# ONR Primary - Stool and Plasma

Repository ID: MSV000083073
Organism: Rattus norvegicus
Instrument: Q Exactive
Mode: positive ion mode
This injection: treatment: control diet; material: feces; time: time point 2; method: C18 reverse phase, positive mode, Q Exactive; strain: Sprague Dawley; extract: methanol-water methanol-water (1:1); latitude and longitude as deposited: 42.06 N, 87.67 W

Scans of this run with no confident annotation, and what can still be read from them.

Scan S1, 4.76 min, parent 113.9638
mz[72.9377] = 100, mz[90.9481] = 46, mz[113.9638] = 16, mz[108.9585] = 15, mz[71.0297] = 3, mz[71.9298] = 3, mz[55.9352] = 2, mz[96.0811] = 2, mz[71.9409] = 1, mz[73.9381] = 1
Reads as iron adduct ion (FeC2H4NO+). Confidence 0.97.

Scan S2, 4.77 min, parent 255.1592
mz[195.1377] = 100 C12H19O2+ loss of C2H4O2, mz[130.0652] = 30, mz[109.1015] = 24 C8H13+, mz[57.0707] = 15 C4H9+, mz[149.1324] = 15 C11H17+, mz[139.0752] = 14 C8H11O2+, mz[151.1480] = 14 C11H19+, mz[95.0859] = 12 C7H11+, mz[173.1321] = 12 C13H17+ loss of CH6O4, mz[159.1164] = 8 C12H15+ loss of C2H8O4, mz[185.1324] = 8, mz[199.1477] = 8, mz[191.1430] = 7 C13H19O+ loss of CH2O2 + H2O, mz[147.1169] = 7 C11H15+
C14H23O4+; most likely C14H22O4 as [M+H]+. No structure assigned. This scan alone may not settle the call. Confidence 0.81.

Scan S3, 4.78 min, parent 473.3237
mz[473.3243] = 100 C29H45O5+ precursor, mz[95.0859] = 21 C7H11+, mz[109.1013] = 14 C8H13+, mz[107.0859] = 14 C8H11+, mz[81.0704] = 13 C6H9+, mz[121.1011] = 11 C9H13+, mz[135.1167] = 10 C10H15+, mz[455.3193] = 9, mz[93.0706] = 9 C7H9+, mz[159.1172] = 9 C12H15+, mz[459.1525] = 8, mz[119.0856] = 7 C9H11+, mz[262.7224] = 7, mz[67.0548] = 7 C5H7+
Tentative composition C29H45O5+. This scan alone may not settle the call. Confidence 0.85.

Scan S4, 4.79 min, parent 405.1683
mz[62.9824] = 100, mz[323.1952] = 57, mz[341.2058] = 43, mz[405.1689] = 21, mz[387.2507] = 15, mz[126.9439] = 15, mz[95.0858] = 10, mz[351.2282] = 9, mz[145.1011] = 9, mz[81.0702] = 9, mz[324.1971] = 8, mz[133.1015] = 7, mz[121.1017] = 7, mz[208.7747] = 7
Tentative composition C25H25O5+. The call may need more than this one scan. Much of the strong signal is not assigned to this ion.

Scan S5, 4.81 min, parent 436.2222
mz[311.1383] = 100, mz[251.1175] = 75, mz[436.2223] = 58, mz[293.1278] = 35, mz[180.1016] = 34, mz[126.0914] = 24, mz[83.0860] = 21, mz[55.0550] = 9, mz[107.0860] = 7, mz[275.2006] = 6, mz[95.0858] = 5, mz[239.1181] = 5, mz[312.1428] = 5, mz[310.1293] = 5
Candidate ion formulas, none certain: C25H30N3O4+ 0.65. The first would be C25H29N3O4 as [M+H]+. Assuming C25H30N3O4+: fragment formulas: 311.1383 C18H19N2O3+, 293.1278 C18H17N2O2+, 251.1175 C16H15N2O+, 239.1181 C15H15N2O+, 180.1016 C10H14NO2+, 126.0914 C7H12NO+, 107.0860 C8H11+, 95.0858 C7H11+, 83.0860 C6H11+, 55.0550 C4H7+. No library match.

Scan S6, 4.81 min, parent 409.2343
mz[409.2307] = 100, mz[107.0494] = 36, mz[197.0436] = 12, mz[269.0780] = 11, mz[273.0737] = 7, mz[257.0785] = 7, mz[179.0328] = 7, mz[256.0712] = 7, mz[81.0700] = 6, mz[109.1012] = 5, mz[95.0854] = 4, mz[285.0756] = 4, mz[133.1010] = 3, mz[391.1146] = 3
By mass alone: 133.1010 C10H13+, 109.1012 C8H13+, 107.0494 C7H7O+, 95.0854 C7H11+, 81.0700 C6H9+. No confident formula. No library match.

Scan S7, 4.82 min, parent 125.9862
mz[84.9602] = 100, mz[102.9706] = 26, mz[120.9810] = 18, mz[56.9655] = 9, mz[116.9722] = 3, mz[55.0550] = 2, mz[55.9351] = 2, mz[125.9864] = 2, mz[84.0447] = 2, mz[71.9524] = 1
Reads as calcium adduct ion (CaC3H4NO2+). Confidence 0.65.

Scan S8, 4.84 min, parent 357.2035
mz[357.2042] = 100 C20H30NaO4+ precursor, mz[335.1894] = 38, mz[339.1928] = 22 C20H28NaO3+ loss of H2O, mz[317.1787] = 15, mz[95.0859] = 13 C7H11+, mz[81.0704] = 12 C6H9+, mz[121.1012] = 10 C9H13+, mz[149.1327] = 9 C11H17+, mz[109.1011] = 8 C8H13+, mz[147.1164] = 8 C11H15+, mz[353.2006] = 8, mz[159.1161] = 7 C12H15+, mz[135.1166] = 7 C10H15+, mz[161.1324] = 7 C12H17+
C20H30NaO4+; most likely C20H30O4 as [M+Na]+. No structure assigned. Confidence 0.88.
